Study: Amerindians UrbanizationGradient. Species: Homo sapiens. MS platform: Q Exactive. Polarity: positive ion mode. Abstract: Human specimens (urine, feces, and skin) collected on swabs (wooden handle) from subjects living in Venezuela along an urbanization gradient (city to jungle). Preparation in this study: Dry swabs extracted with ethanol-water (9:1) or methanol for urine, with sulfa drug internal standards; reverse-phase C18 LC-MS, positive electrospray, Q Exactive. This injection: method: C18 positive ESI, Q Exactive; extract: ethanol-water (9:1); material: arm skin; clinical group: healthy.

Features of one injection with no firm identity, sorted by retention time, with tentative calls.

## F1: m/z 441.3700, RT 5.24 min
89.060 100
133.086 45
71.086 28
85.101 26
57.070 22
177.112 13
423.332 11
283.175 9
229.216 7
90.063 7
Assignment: Small ions: 89.060 C4H9O2+, 85.101 C6H13+, 71.086 C5H11+, 57.070 C4H9+. Possible markers: 89.060 (polyethylene glycol unit). No formula scored well. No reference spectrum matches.

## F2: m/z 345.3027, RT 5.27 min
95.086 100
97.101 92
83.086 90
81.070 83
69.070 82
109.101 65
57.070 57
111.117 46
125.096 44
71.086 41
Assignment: Small ions: 111.117 C8H15+, 109.101 C8H13+, 97.101 C7H13+, 95.086 C7H11+, 83.086 C6H11+, 81.070 C6H9+, 71.086 C5H11+, 69.070 C5H9+, 57.070 C4H9+. No formula scored well. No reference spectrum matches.

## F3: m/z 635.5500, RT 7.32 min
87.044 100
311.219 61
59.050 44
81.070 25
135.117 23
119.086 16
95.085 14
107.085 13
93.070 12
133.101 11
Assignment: Small ions: 135.117 C10H15+, 119.086 C9H11+, 107.085 C8H11+, 95.085 C7H11+, 93.070 C7H9+, 87.044 C4H7O2+, 81.070 C6H9+, 59.050 C3H7O+. No formula scored well. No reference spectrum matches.

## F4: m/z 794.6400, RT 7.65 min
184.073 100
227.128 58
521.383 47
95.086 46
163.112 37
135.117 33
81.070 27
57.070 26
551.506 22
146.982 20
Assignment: Small ions: 135.117 C10H15+, 95.086 C7H11+, 81.070 C6H9+, 57.070 C4H9+. No formula scored well. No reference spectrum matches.
